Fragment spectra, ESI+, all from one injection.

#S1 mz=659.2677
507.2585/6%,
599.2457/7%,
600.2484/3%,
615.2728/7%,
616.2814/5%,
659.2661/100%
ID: Neutral losses: CO2 to 615.2728, C2H4O2 to 599.2457. Assigned ions: 615.2728 C31H44NaO11+, 507.2585 C27H39O9+. Tentative composition C32H44NaO13+. It comes off at 5.1 min.
Ranked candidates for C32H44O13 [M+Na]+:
CC(=O)OC1CC2(O)C(CC(O)C3(C)C(c4ccc(=O)oc4)CCC23O)C2(C)CCC(OC3OC(CO)C(O)C(O)C3O)C=C12: 11%
not listed: 89%

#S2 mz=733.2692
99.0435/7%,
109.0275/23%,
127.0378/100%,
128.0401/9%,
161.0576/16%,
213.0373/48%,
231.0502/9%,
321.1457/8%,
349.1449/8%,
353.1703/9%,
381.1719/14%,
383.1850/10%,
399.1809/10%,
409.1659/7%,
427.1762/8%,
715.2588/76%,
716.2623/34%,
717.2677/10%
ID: Neutral losses: H2O to 715.2588. Peaks explained: 715.2588 C36H43O15+, 381.1719 C16H29O10+, 213.0373 C9H9O6+, 161.0576 C10H9O2+, 127.0378 C6H7O3+, 109.0275 C6H5O2+. Tentative composition C36H45O16+. It comes off at 5.4 min.

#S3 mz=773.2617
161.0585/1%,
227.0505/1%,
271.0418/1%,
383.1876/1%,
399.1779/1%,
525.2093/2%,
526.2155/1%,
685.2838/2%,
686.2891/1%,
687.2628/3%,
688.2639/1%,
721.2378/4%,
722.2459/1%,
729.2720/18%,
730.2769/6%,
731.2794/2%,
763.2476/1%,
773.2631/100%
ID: Neutral losses: CO2 to 729.2720, C3H2O3 to 687.2628. It comes off at 5.4 min.

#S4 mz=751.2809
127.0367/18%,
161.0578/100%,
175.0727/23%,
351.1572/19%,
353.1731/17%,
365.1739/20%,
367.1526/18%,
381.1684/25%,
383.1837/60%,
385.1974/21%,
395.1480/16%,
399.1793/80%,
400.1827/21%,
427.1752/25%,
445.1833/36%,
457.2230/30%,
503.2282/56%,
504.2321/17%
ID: Neutral losses: C12H20O10 to 427.1752. Fragment formulas: 385.1974 C23H29O5+, 353.1731 C22H25O4+, 351.1572 C22H23O4+, 175.0727 C11H11O2+, 161.0578 C10H9O2+, 127.0367 C6H7O3+. Tentative composition C36H47O17+. It comes off at 5.4 min.

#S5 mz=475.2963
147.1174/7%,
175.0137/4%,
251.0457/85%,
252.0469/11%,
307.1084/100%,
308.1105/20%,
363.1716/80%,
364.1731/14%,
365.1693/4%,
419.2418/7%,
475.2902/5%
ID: Fragments: 363.1716 C20H28O4P+, 307.1084 C16H20O4P+, 175.0137 C6H8O4P+, 147.1174 C11H15+. Ion C28H44O4P+, likely [M+H]+ of C28H43O4P; structure open. It comes off at 8.2 min.
Ranked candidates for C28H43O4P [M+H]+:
bis(2,4-ditert-butylphenyl) hydrogen phosphate, CC(C)(C)c1ccc(OP(=O)(O)Oc2ccc(C(C)(C)C)cc2C(C)(C)C)c(C(C)(C)C)c1: 30%
bis(2,6-ditert-butylphenyl) hydrogen phosphate, CC(C)(C)c1cccc(C(C)(C)C)c1OP(=O)(O)Oc1c(C(C)(C)C)cccc1C(C)(C)C: 7%
CC(C)(C)CC(C)(C)c1ccc(OP(=O)(O)Oc2ccc(C(C)(C)CC(C)(C)C)cc2)cc1: 4%
bis(3,5-ditert-butylphenyl) hydrogen phosphate, CC(C)(C)c1cc(OP(=O)(O)Oc2cc(C(C)(C)C)cc(C(C)(C)C)c2)cc(C(C)(C)C)c1: 3%
not listed: 56%

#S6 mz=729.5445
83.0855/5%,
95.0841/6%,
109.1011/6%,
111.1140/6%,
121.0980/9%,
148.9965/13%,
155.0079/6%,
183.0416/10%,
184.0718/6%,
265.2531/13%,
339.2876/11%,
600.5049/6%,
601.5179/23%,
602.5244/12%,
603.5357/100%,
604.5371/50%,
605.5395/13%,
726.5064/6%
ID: Peaks explained: 601.5179 C39H69O4+, 339.2876 C21H39O3+, 265.2531 C18H33O+, 155.0079 C3H8O5P+. Ion C41H78O8P+, likely [M+H]+ of C41H77O8P; structure open. Class: Glycerophospholipids. It comes off at 9.9 min.
Ranked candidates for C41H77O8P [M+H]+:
CCCCCCCCC=CCCCCCCCC(=O)OCC(COP(=O)(O)OCC)OC(=O)CCCCCCCC=CCCCCCCCC: 30%
CCCCCCCCC=CCCCCCCCC(=O)OCC(COP(=O)(OC)OC)OC(=O)CCCCCCCC=CCCCCCCCC: 7%
CCCCCCCC=CCCCCCCCC(=O)OCC(COP(=O)(O)OCC)OC(=O)CCCCCCCC=CCCCCCCCCC: 5%
not listed: 58%

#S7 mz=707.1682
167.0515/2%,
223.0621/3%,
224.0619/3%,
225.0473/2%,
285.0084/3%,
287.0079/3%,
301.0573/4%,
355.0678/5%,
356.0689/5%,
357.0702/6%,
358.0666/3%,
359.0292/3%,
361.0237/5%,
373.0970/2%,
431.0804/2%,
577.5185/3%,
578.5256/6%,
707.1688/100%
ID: Likely siloxane background ion. A better scan would help confirm this. It comes off at 10.0 min.

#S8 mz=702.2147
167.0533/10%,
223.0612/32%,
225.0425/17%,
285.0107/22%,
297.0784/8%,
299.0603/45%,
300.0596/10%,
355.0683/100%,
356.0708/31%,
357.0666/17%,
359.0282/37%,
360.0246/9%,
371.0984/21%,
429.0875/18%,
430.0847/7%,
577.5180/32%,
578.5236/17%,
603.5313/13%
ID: Likely siloxane background ion. It comes off at 10.0 min.

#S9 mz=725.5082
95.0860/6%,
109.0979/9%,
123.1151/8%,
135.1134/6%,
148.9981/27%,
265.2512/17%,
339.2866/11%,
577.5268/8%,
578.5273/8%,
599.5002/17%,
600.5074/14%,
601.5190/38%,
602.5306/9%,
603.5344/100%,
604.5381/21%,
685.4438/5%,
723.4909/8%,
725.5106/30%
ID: Likely CCCCCC=CCC=CCCCCCCCC(=O)OCC(COP(=O)(O)OCC)OC(=O)CCCCCCCC=CCC=CCCCCC or a close isomer (C41H73O8P, [M+H]+). A better scan would help confirm this. It comes off at 10.2 min.
Ranked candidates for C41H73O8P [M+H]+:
CCCCCC=CCC=CCCCCCCCC(=O)OCC(COP(=O)(O)OCC)OC(=O)CCCCCCCC=CCC=CCCCCC: 37%
CCC=CCC=CCC=CCCCCCCCCCC(=O)OC(COC(=O)CCCCCCCC=CCCCCCC)COP(=O)(O)OCC: 14%
CCCCC=CCCCCCCCC(=O)OCC(COP(=O)(O)OCC)OC(=O)CCCCCCCCC=CCC=CCC=CCCCCC: 4%
not listed: 45%

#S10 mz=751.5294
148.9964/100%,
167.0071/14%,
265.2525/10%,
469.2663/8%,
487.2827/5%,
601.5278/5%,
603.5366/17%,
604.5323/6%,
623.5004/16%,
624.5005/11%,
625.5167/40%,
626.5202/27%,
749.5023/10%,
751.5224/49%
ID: Fragment formulas: 265.2525 C18H33O+, 148.9964 C2H7NaO4P+. Ion C41H77NaO8P+, likely [M+Na]+ of C41H77O8P; structure open. It comes off at 10.4 min.
Ranked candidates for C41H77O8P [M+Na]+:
CCCCCCCCC=CCCCCCCCC(=O)OCC(COP(=O)(O)OCC)OC(=O)CCCCCCCC=CCCCCCCCC: 30%
CCCCCCCCC=CCCCCCCCC(=O)OCC(COP(=O)(OC)OC)OC(=O)CCCCCCCC=CCCCCCCCC: 7%
not listed: 63%

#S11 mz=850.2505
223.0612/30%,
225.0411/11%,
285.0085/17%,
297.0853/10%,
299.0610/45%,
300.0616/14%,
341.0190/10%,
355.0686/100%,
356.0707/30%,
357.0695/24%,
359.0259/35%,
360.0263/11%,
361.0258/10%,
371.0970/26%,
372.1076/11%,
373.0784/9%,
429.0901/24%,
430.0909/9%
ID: Likely siloxane background ion. It comes off at 10.9 min.

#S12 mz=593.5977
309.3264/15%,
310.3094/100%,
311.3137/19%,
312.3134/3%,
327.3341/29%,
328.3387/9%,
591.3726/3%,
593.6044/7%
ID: Fragment formulas: 327.3341 C20H43N2O+, 310.3094 C20H40NO+, 309.3264 C20H41N2+. Likely CCCCCCCCCCCCCCCCCC(=O)NCCNC(=O)CCCCCCCCCCCCCCCCC or a close isomer (C38H76N2O2, [M+H]+). Class: Fatty Acyls. It comes off at 11.9 min.
Ranked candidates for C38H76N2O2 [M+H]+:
CCCCCCCCCCCCCCCCCC(=O)NCCNC(=O)CCCCCCCCCCCCCCCCC: 75%
not listed: 25%

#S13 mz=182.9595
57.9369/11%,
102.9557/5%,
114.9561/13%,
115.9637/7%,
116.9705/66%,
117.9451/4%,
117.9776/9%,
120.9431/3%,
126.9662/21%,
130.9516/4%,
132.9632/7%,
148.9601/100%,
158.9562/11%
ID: Likely inorganic or metal-containing ion. It comes off at 13.2 min.

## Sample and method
Source given for the study: food metagenome
Instrument: maXis
Study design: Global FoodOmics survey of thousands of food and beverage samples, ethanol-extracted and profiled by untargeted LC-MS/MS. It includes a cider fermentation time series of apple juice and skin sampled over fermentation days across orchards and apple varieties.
Extract: ethanol-water
Material: food
Method: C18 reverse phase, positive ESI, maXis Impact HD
Dataset: GFOP - Food - Plate1-26;28
Tags: Food, Global FoodOmics, GFOP, Beverage
